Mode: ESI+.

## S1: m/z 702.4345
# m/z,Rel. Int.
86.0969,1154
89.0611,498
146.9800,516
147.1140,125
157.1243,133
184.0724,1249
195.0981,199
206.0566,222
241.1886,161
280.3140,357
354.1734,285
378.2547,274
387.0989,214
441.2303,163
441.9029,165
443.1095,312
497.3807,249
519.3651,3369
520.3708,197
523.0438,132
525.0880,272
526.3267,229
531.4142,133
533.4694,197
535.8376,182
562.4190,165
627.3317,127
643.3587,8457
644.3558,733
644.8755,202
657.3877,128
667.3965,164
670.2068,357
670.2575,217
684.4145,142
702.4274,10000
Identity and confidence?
Likely formula C34H66NO10P ([M+Na]+, ion C34H66NNaO10P+). Class: Glycerophospholipids. A better scan would help confirm this. Estimated probability 0.91.
Assigned peaks: m/z 702.4274 C34H66NNaO10P+ (precursor) | m/z 644.3558 C30H56NNaO10P+ (C4H10 lost) | m/z 643.3587 C31H57NaO10P+ (C3H9N lost) | m/z 86.0969 C5H12N+

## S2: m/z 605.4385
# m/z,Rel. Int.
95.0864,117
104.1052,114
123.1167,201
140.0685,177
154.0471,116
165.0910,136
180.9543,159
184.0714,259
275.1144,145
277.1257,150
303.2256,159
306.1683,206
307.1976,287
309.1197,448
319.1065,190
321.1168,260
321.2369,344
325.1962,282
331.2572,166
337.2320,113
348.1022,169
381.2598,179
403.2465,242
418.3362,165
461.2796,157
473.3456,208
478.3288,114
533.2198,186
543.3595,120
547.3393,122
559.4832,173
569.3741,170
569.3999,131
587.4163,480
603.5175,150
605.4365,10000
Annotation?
Low-mass fragments fit 123.1167 C9H15+, 95.0864 C7H11+.

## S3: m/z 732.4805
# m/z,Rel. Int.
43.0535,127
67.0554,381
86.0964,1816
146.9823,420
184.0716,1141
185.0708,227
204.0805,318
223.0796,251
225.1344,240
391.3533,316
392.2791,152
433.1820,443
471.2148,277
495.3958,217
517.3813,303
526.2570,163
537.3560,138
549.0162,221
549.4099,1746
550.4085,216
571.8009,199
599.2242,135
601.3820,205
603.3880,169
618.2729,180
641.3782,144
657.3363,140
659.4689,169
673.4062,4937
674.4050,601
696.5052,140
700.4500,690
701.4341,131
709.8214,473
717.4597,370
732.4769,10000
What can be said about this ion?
Mass differences fit CH4O to 700.4500, C3H9N to 673.4062. Low-mass fragments fit 86.0964 C5H12N+.

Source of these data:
Sample origin: Homo sapiens
Mass spectrometer: 6545 Q-TOF LC/MS
Data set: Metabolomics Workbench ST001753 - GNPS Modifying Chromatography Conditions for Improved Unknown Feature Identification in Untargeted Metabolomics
Keywords: GNPS
